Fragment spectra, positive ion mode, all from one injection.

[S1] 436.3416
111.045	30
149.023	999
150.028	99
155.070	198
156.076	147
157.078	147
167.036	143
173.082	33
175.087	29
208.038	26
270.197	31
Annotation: C26H46NO4+; most likely C26H42O4 as [M+NH4]+. No structure assigned. Class: Benzene and substituted derivatives. A better scan would help confirm this. tR 0.2 min.
Ranked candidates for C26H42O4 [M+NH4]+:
  Dinonyl phthalate, CCCCCCCCCOC(=O)c1ccccc1C(=O)OCCCCCCCCC: 7%
  dinonan-2-yl benzene-1,3-dicarboxylate, CCCCCCCC(C)OC(=O)c1cccc(C(=O)OC(C)CCCCCCC)c1: 3%
  something else: 90%
Peak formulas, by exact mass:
  149.023 C8H5O3+

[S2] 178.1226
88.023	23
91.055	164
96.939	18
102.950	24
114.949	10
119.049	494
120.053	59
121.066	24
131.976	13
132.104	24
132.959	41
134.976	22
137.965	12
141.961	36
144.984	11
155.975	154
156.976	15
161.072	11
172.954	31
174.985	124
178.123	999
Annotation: The ion is C11H16NO+. A better scan would help confirm this. tR 0.2 min.
Peak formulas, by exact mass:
  178.123 precursor
  121.066 C8H9O+ loss of C3H7N
  119.049 C8H7O+ loss of C3H9N
  91.055 C7H7+ loss of C4H9NO

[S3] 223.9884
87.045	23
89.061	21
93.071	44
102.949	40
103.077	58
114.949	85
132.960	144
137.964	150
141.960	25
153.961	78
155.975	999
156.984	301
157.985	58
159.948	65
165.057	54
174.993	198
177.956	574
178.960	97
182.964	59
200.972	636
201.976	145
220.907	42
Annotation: Likely inorganic or metal-containing ion. tR 0.2 min.

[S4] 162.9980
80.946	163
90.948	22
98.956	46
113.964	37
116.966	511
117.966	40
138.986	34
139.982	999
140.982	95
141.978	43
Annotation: Likely inorganic or metal-containing ion. tR 0.2 min.

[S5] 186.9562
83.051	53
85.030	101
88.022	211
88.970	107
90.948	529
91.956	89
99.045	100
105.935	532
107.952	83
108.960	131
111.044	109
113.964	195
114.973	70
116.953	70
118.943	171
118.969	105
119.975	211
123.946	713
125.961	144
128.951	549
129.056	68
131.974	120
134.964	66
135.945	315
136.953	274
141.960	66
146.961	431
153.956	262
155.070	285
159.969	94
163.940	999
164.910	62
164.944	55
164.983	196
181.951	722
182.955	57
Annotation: Likely inorganic or metal-containing ion. tR 0.2 min.

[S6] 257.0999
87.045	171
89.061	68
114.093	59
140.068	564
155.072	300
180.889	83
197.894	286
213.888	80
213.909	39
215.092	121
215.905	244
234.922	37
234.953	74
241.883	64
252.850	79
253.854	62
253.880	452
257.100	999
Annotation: The ion is C10H18NaO6+. This ion alone may not settle the call. Some main peaks are unassigned, so the spectrum may be mixed. tR 0.2 min.

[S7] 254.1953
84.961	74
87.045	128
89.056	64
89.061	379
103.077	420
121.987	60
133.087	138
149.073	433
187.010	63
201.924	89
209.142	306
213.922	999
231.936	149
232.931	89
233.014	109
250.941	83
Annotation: Ion formula probably C11H28NO5+. Some main peaks are unassigned, so the spectrum may be mixed. tR 0.2 min.

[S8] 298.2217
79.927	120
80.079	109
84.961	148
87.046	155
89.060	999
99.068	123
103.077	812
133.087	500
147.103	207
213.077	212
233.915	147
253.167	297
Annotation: C13H32NO6+; most likely C13H28O6 as [M+NH4]+. No structure assigned. Class: Organooxygen compounds. tR 0.3 min.
Peak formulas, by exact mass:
  253.167 C11H25O6+ loss of C2H7N
  147.103 C7H15O3+ loss of C6H17NO3
  103.077 C5H11O2+ loss of C8H21NO4
  89.060 C4H9O2+
  87.046 C4H7O2+

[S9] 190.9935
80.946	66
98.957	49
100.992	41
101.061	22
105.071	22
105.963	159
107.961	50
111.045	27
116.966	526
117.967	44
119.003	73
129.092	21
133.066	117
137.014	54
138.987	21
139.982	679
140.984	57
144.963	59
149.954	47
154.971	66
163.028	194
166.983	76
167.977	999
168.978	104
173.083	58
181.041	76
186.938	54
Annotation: Likely inorganic or metal-containing ion. tR 0.3 min.

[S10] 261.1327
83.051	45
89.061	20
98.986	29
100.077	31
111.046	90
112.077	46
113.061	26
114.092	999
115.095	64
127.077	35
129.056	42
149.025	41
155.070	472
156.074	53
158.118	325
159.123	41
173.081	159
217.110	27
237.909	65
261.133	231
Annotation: Ion formula probably C12H21O6+. A better scan would help confirm this. tR 0.3 min.

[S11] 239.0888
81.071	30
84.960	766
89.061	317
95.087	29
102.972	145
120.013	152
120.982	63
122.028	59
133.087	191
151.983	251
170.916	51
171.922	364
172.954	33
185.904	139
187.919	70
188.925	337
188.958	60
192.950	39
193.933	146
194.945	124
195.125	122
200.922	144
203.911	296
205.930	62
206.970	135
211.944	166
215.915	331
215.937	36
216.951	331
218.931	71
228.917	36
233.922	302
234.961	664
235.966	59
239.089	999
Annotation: The ion is C10H16NaO5+. This ion alone may not settle the call. Some main peaks are unassigned, so the spectrum may be mixed. tR 0.3 min.

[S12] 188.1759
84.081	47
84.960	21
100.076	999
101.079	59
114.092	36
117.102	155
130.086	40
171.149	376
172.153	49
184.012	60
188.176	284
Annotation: [M+H]+ of C9H21N3O; a weak lead is N1-Acetylspermidine, CC(=O)NCCCNCCCCN or something close to it. tR 0.3 min.
Ranked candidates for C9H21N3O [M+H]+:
  N1-Acetylspermidine, CC(=O)NCCCNCCCCN: 19%
  something else: 81%
Peak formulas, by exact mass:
  188.176 precursor
  171.149 C9H19N2O+ loss of NH3
  117.102 C5H13N2O+ loss of C4H9N
  100.076 C5H10NO+ loss of C4H12N2
  84.081 C5H10N+ loss of C4H12N2O

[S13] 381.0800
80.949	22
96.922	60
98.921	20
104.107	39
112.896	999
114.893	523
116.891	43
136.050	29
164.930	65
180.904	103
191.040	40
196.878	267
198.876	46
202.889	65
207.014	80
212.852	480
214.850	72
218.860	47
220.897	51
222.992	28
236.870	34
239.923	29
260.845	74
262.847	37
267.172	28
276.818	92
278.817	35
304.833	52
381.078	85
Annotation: Likely inorganic or metal-containing ion. tR 0.3 min.

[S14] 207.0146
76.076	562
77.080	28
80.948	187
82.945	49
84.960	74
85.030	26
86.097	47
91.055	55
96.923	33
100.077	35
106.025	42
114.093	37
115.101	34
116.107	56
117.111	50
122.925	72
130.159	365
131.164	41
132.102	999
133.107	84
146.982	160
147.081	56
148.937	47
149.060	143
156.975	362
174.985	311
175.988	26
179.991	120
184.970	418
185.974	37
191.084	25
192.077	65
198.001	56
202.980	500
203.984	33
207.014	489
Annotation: Ion formula probably C5H9KN2NaO3+. This ion alone may not settle the call. Some main peaks are unassigned, so the spectrum may be mixed. tR 0.3 min.

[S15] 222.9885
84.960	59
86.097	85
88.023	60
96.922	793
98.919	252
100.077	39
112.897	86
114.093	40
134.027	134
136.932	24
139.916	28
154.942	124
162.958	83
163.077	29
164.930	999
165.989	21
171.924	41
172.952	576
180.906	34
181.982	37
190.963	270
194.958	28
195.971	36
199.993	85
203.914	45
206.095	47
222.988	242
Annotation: Likely inorganic or metal-containing ion. tR 0.3 min.

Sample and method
Species: Homo sapiens
Mass spectrometer: Q Exactive
Preparation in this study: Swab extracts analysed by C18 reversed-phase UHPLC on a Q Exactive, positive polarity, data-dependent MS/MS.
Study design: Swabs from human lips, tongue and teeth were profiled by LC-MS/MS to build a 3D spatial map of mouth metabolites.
Method: C18 RP-UHPLC, Q Exactive, positive mode
Material: mouth swab
Data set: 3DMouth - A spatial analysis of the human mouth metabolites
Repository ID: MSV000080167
